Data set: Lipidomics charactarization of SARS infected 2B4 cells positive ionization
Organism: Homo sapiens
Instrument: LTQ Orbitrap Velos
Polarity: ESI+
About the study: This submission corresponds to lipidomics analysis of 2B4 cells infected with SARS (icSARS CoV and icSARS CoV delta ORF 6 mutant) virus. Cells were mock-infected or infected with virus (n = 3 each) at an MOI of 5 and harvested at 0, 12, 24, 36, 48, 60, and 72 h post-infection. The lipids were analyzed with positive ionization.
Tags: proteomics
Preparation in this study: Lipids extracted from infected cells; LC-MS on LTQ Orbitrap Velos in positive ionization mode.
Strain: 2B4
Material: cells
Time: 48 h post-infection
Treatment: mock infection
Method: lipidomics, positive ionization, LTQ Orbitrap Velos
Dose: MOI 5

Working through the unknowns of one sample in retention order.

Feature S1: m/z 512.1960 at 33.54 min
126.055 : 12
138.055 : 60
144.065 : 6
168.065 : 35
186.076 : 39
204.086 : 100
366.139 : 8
Tentatively globo-H, CC(=O)NC1C(O)OC(CO)C(O)C1OC1OC(CO)C(O)C(O)C1OC1OC(C)C(O)C(O)C1O or a related isomer (C20H35NO15, [M+H-H2O]+). (p = 0.52).
Peaks:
  126.055: C6H8NO2+
  138.055: C7H8NO2+
  144.065: C6H10NO3+
  168.065: C8H10NO3+
  186.076: C8H12NO4+
  204.086: C8H14NO5+
  366.139: C14H24NO10+
Ranked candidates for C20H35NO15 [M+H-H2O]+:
  globo-H, CC(=O)NC1C(O)OC(CO)C(O)C1OC1OC(CO)C(O)C(O)C1OC1OC(C)C(O)C(O)C1O 0.27
  Glycan Le-X Trisaccharide, CC(=O)NC1C(O)OC(CO)C(OC2OC(CO)C(O)C(O)C2O)C1OC1OC(C)C(O)C(O)C1O 0.08
  Glycan Le-A Trisaccharide, CC(=O)NC1C(O)OC(CO)C(OC2OC(C)C(O)C(O)C2O)C1OC1OC(CO)C(O)C(O)C1O 0.06
  none of these 0.59

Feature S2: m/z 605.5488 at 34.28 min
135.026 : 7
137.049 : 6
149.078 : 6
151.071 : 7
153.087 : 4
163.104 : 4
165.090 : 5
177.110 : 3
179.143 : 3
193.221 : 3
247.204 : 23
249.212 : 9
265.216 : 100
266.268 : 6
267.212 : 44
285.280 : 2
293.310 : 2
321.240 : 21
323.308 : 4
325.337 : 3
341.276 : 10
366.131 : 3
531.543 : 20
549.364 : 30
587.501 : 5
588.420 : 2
Ion formula probably C39H73O4+.

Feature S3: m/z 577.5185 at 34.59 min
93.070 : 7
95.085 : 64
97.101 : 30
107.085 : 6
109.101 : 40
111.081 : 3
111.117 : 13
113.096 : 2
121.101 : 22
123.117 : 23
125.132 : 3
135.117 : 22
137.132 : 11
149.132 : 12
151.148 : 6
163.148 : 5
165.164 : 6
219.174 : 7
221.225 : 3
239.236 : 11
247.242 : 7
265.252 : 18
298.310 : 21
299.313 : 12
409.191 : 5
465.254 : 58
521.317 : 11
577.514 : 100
Low-mass fragments fit 165.164 C12H21+, 163.148 C12H19+, 151.148 C11H19+, 149.132 C11H17+, 137.132 C10H17+, 135.117 C10H15+, 123.117 C9H15+, 121.101 C9H13+, 111.117 C8H15+, 109.101 C8H13+, 107.085 C8H11+, 97.101 C7H13+, 95.085 C7H11+, 93.070 C7H9+.

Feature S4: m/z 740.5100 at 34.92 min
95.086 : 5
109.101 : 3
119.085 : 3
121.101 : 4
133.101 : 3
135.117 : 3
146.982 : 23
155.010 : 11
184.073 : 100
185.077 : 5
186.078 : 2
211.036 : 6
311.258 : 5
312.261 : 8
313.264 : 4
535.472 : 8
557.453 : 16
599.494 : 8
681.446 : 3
Ion formula probably C41H73NO8P+. The selected precursor is its M+2 isotope peak. (p = 0.69)

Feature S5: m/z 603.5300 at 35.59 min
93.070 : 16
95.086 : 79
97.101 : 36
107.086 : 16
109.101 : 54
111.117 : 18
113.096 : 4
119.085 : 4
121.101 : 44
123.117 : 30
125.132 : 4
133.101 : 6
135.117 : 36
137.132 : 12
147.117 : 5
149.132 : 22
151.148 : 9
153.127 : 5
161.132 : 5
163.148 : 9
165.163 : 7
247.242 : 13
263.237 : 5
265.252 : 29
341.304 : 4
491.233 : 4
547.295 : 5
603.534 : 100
Ion C39H71O4+, likely [M+H-H2O]+ of C39H72O5; structure open. Likely class: Glycerolipids. (p = 0.90).
Peaks:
  93.070: C7H9+
  95.086: C7H11+
  97.101: C7H13+
  107.086: C8H11+
  109.101: C8H13+
  111.117: C8H15+
  113.096: C7H13O+
  119.085: C9H11+
  121.101: C9H13+
  123.117: C9H15+
  125.132: C9H17+
  133.101: C10H13+
  135.117: C10H15+
  137.132: C10H17+
  147.117: C11H15+
  149.132: C11H17+
  151.148: C11H19+
  153.127: C10H17O+
  161.132: C12H17+
  163.148: C12H19+
  165.163: C12H21+
  247.242: C18H31+
  263.237: C18H31O+
  265.252: C18H33O+
  341.304: C21H41O3+
  603.534: precursor

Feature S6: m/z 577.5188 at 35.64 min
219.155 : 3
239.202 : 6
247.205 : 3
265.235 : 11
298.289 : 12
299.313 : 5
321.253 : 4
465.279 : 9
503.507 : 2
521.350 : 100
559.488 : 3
Ion formula probably C37H69O4+. A better scan would help confirm this. Some main peaks are unassigned, so the spectrum may be mixed.

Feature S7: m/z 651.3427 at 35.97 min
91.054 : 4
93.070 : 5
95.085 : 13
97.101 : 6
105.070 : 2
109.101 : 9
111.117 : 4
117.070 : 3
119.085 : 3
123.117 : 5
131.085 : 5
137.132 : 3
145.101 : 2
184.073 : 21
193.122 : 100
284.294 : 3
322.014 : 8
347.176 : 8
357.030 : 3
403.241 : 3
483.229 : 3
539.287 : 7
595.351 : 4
Low-mass fragments fit 109.101 C8H13+, 97.101 C7H13+, 95.085 C7H11+.

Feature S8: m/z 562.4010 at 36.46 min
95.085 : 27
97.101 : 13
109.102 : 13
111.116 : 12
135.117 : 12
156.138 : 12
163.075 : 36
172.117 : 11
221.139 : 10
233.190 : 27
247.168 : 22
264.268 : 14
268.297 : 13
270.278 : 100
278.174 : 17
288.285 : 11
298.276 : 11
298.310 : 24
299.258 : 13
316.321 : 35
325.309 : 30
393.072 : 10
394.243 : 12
Low-mass fragments fit 156.138 C9H18NO+, 135.117 C10H15+, 109.102 C8H13+, 97.101 C7H13+, 95.085 C7H11+.

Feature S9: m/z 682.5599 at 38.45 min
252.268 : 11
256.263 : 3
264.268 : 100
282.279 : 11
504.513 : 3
Likely the lipid HexCer 34:1;O2 (C40H77NO8, [M+H-H2O]+). (p = 0.81).
Peaks:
  252.268: C17H34N+
  264.268: C18H34N+
  282.279: C18H36NO+

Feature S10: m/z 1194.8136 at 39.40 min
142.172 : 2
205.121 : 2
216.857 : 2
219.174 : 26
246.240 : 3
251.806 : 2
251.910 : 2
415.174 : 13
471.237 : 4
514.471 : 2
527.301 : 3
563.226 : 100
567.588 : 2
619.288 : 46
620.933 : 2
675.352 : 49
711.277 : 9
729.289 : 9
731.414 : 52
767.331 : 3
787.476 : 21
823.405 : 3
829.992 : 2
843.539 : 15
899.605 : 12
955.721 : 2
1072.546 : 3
Ion formula probably C73H112NO12+. (p = 0.35).
Peaks:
  219.174: C15H23O+
  415.174: C23H27O7+
  471.237: C27H35O7+
  675.352: C40H51O9+
  729.289: C41H45O12+
  731.414: C44H59O9+
  787.476: C48H67O9+
  843.539: C52H75O9+

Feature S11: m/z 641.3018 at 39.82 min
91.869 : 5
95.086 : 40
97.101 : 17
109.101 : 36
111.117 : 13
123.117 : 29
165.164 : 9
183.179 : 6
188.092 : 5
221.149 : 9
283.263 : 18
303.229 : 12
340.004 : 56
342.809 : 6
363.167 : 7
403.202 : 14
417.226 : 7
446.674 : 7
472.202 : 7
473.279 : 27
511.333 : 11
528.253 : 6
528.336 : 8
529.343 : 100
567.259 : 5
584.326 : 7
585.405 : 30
Low-mass fragments fit 165.164 C12H21+, 123.117 C9H15+, 111.117 C8H15+, 109.101 C8H13+, 97.101 C7H13+, 95.086 C7H11+.

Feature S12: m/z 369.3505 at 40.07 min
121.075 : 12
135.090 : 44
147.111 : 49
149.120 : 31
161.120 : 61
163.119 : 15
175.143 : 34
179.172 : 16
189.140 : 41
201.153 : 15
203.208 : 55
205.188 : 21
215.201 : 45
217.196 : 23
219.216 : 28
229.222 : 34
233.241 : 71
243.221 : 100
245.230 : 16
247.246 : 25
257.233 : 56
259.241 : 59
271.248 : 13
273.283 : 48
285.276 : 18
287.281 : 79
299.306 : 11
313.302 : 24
Ion formula probably C27H45+. A better scan would help confirm this. Some main peaks are unassigned, so the spectrum may be mixed.

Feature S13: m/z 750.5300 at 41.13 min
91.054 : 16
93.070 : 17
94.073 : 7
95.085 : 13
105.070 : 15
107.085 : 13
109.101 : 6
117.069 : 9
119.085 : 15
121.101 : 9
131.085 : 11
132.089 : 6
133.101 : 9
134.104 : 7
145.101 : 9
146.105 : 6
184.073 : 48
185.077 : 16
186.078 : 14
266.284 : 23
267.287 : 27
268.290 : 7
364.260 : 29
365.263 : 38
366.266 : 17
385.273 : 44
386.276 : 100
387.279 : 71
Low-mass fragments fit 145.101 C11H13+, 133.101 C10H13+, 131.085 C10H11+, 121.101 C9H13+, 119.085 C9H11+, 117.069 C9H9+, 109.101 C8H13+, 107.085 C8H11+, 105.070 C8H9+, 95.085 C7H11+, 93.070 C7H9+, 91.054 C7H7+. Commonly read as 91.054 (benzyl or tropylium), though other structures fit.

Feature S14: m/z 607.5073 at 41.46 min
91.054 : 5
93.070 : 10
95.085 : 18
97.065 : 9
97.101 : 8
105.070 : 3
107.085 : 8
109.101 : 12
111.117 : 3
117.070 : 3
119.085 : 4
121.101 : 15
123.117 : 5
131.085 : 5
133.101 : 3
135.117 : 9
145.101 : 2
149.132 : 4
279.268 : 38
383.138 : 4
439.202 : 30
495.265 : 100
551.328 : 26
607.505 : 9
Low-mass fragments fit 135.117 C10H15+, 121.101 C9H13+, 109.101 C8H13+, 107.085 C8H11+, 97.101 C7H13+, 97.065 C6H9O+, 95.085 C7H11+, 93.070 C7H9+, 91.054 C7H7+.

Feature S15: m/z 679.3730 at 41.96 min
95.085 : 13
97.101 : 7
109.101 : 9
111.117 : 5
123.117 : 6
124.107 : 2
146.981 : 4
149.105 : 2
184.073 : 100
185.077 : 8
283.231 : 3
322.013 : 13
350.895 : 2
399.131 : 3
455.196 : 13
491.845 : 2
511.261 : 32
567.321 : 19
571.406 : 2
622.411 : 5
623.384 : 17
Tentative formulas, best first: C42H51N2O6+ (83% of fragment height). Low-mass fragments fit 123.117 C9H15+, 111.117 C8H15+, 109.101 C8H13+, 97.101 C7H13+, 95.085 C7H11+.
